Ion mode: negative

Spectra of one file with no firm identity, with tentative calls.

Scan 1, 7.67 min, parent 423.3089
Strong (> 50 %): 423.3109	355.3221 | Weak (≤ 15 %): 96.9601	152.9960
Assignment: C23H44NaO5-; most likely C22H44O3 as [M-H+HCOONa]-. No structure assigned. This ion alone may not settle the call.
Peak assignments: 355.3221 C22H43O3- | 423.3109 C23H44NaO5- (precursor)

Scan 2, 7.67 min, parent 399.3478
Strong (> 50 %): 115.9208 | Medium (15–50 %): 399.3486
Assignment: Ion formula probably C24H47O4-. Much of the strong signal is not assigned to this ion.

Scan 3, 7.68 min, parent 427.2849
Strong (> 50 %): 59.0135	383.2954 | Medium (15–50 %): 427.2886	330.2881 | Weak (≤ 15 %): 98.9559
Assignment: C27H39O4-; most likely C27H40O4 as [M-H]-. No structure assigned.
Possible structures for C27H40O4 [M-H]- (probability): CC(=O)OC1CC2C3(C)CCCC(C)(C)C3CCC2(C)C2CC=C(C=O)C(C=O)C12C (0.16) | 12-deacetoxyscalarin 19-acetate, CC(=O)OC1OC(=O)C2=CCC3C(C)(CCC4C5(C)CCCC(C)(C)C5CCC34C)C21 (0.06) | none of these (0.78)
Peak assignments: 59.0135 C2H3O2- | 383.2954 C26H39O2- | 427.2886 C27H39O4- (precursor)

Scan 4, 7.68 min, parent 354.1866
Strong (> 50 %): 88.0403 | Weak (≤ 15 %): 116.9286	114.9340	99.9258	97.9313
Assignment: Fragments with one fitting formula: 88.0403 C3H6NO2-.

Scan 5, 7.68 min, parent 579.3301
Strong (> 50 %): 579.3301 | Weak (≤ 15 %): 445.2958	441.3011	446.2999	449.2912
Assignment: Composition C28H52O10P-; not identified further. A better scan would help confirm this.

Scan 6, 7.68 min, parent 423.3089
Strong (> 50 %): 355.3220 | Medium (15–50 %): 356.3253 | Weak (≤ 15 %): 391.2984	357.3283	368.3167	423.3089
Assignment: C23H44NaO5-; most likely C22H44O3 as [M-H+HCOONa]-. No structure assigned. Likely class: Fatty Acyls. This ion alone may not settle the call.
Peak assignments: 355.3220 C22H43O3- | 423.3089 C23H44NaO5- (precursor)

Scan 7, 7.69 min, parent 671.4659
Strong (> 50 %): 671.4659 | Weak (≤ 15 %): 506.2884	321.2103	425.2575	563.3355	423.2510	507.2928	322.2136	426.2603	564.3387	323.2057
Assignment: Composition C37H68O8P-; not identified further. A better scan would help confirm this.

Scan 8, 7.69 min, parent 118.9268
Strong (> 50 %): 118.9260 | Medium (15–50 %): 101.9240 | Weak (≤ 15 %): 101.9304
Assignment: Reads as inorganic or metal-containing ion. A better scan would help confirm this.

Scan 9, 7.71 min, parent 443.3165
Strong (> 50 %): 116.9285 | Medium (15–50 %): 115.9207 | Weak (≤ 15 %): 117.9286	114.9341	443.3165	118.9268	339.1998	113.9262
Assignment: Composition C28H43O4-; not identified further. A better scan would help confirm this. Much of the strong signal is not assigned to this ion.

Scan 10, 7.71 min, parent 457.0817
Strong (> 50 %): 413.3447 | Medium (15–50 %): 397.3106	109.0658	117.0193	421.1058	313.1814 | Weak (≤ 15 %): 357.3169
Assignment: Precursor loses HCl to 421.1058. Fragments with one fitting formula: 117.0193 C4H5O4-, 109.0658 C7H9O-.

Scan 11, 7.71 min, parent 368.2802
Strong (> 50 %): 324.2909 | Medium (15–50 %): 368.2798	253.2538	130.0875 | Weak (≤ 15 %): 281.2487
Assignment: C21H38NO4-; most likely C21H39NO4 as [M-H]-. No structure assigned.
Peak assignments: 130.0875 C6H12NO2- | 253.2538 C17H33O- | 281.2487 C18H33O2- | 324.2909 C20H38NO2- | 368.2798 C21H38NO4- (precursor)

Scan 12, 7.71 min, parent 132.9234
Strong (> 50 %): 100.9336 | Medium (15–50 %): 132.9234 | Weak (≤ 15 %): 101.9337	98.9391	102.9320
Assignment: Reads as inorganic or metal-containing ion.

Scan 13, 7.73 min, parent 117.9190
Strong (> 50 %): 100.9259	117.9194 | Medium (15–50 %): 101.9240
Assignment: Reads as inorganic or metal-containing ion. A better scan would help confirm this.

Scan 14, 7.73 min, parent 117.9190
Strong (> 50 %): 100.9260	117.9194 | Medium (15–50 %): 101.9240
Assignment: Reads as inorganic or metal-containing ion. A better scan would help confirm this.

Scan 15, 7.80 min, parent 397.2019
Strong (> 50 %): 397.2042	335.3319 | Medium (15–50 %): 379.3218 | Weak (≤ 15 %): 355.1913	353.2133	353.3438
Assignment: Ion formula probably C24H29O5-. The call may need more than this one scan.

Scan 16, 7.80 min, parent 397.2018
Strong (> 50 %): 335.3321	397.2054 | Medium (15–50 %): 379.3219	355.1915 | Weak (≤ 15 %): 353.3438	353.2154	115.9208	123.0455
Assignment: Ion formula probably C24H29O5-. The call may need more than this one scan.

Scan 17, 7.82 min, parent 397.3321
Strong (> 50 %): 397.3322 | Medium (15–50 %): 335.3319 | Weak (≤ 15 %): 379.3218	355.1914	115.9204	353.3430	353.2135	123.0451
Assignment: C24H45O4-; most likely C24H46O4 as [M-H]-. No structure assigned. Likely class: Fatty Acyls.
Possible structures for C24H46O4 [M-H]- (probability): Tetracosanedioic acid, O=C(O)CCCCCCCCCCCCCCCCCCCCCCC(=O)O (0.30) | 10,13-dimethyldocosanedioic acid, CC(CCCCCCCCC(=O)O)CCC(C)CCCCCCCCC(=O)O (0.09) | none of these (0.61)
Peak assignments: 335.3319 C23H43O- | 379.3218 C24H43O3- | 397.3322 C24H45O4- (precursor)

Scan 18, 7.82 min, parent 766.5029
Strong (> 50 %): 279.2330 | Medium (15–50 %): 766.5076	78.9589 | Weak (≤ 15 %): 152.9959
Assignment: A weak lead: PS O-36:5, C42H74NO9P, [M-H]-.
Peak assignments: 78.9589 O3P- | 152.9959 C3H6O5P- | 279.2330 C18H31O2- | 766.5076 C42H73NO9P- (precursor)

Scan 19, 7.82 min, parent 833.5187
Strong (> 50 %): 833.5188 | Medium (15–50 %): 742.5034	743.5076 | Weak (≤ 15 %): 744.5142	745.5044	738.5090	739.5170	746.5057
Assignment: Composition C43H78O13P-; not identified further. A better scan would help confirm this.

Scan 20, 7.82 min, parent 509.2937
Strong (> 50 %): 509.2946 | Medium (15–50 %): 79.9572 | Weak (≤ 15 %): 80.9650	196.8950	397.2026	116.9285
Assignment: Candidate ion formulas, none certain: C28H45O6S- 0.31.

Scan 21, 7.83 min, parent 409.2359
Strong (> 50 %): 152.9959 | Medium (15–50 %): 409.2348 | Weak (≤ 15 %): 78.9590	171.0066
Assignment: Probably LPA 16:0, C19H39O7P, as [M-H]-.
Peak assignments: 78.9590 O3P- | 152.9959 C3H6O5P- | 171.0066 C3H8O6P- | 409.2348 C19H38O7P- (precursor)

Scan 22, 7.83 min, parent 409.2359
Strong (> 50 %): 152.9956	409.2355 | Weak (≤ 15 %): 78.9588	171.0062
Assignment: Probably LPA 16:0, C19H39O7P, as [M-H]-.
Peak assignments: 78.9588 O3P- | 152.9956 C3H6O5P- | 171.0062 C3H8O6P- | 409.2355 C19H38O7P- (precursor)

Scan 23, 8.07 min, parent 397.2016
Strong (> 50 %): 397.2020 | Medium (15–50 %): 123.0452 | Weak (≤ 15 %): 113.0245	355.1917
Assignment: Ion formula probably C24H29O5-.
Possible structures for C24H30O5 [M-H]- (probability): CC(=O)OCC(=O)C1C(C)CC2C3CCC4=CC(=O)C=CC4(C)C34OC4CC21C (0.15) | Resibufagin, CC12CCC3C(CCC4CC(O)CCC43C=O)C13OC3CC2c1ccc(=O)oc1 (0.10) | CC(=O)OCC(=O)C1C(C)CC2C3CCC4=CC(=O)C=CC4(C)C3C(=O)CC21C (0.07) | none of these (0.68)
Peak assignments: 113.0245 C5H5O3- | 123.0452 C7H7O2- | 355.1917 C22H27O4- | 397.2020 C24H29O5- (precursor)

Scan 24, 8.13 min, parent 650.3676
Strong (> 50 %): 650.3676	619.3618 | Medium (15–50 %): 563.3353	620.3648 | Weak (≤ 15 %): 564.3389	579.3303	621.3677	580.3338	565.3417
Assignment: Composition C31H57NO11P-; not identified further. A better scan would help confirm this.

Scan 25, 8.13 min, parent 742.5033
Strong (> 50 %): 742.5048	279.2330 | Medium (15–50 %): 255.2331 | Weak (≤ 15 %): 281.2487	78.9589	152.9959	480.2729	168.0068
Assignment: Ion formula probably C40H73NO9P-. Likely class: Glycerophospholipids.
Peak assignments: 78.9589 O3P- | 255.2331 C16H31O2- | 279.2330 C18H31O2- | 281.2487 C18H33O2- | 742.5048 C40H73NO9P- (precursor)

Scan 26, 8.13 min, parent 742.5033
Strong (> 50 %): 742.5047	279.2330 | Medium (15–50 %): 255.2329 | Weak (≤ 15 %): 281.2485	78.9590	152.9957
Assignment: C40H73NO9P-; most likely C40H74NO9P as [M-H]-. No structure assigned. Likely class: Glycerophospholipids.
Possible structures for C40H74NO9P [M-H]- (probability): CCCCCC=CCC=CCCCCCCCC(=O)OC(COC(=O)CCCCCCCCCCCCCCC)COP(=O)(O)OCCNC=O (in silico) (0.06) | CCCCCC=CCC=CCCCCCCCC(=O)OC(COC(=O)CCCCCCCCCCCCCCC)COP(=O)(O)OCC(N)C=O (in silico) (0.03) | none of these (0.91)
Peak assignments: 78.9590 O3P- | 152.9957 C3H6O5P- | 255.2329 C16H31O2- | 279.2330 C18H31O2- | 281.2485 C18H33O2- | 742.5047 C40H73NO9P- (precursor)

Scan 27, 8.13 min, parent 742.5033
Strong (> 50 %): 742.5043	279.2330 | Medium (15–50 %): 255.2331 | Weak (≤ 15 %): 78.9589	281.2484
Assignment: C40H73NO9P-; most likely C40H74NO9P as [M-H]-. No structure assigned. Likely class: Glycerophospholipids.
Possible structures for C40H74NO9P [M-H]- (probability): CCCCCC=CCC=CCCCCCCCC(=O)OC(COC(=O)CCCCCCCCCCCCCCC)COP(=O)(O)OCCNC=O (in silico) (0.06) | CCCCCC=CCC=CCCCCCCCC(=O)OC(COC(=O)CCCCCCCCCCCCCCC)COP(=O)(O)OCC(N)C=O (in silico) (0.03) | none of these (0.91)
Peak assignments: 78.9589 O3P- | 255.2331 C16H31O2- | 279.2330 C18H31O2- | 281.2484 C18H33O2- | 742.5043 C40H73NO9P- (precursor)

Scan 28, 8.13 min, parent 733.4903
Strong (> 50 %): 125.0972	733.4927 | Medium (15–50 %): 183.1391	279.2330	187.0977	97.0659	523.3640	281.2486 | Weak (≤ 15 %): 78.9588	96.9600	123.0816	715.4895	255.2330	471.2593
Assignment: Ion formula probably C42H69O10-.
Peak assignments: 97.0659 C6H9O- | 123.0816 C8H11O- | 125.0972 C8H13O- | 183.1391 C11H19O2- | 187.0977 C9H15O4- | 255.2330 C16H31O2- | 279.2330 C18H31O2- | 281.2486 C18H33O2- | 471.2593 C24H39O9- | 523.3640 C30H51O7- | 733.4927 C42H69O10- (precursor)

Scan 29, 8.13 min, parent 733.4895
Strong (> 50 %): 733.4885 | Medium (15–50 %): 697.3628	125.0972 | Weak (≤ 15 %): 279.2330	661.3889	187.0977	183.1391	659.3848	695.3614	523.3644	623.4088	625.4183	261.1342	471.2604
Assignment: Ion formula probably C42H69O10-.
Peak assignments: 125.0972 C8H13O- | 183.1391 C11H19O2- | 187.0977 C9H15O4- | 261.1342 C12H21O6- | 279.2330 C18H31O2- | 471.2604 C24H39O9- | 523.3644 C30H51O7- | 733.4885 C42H69O10- (precursor)
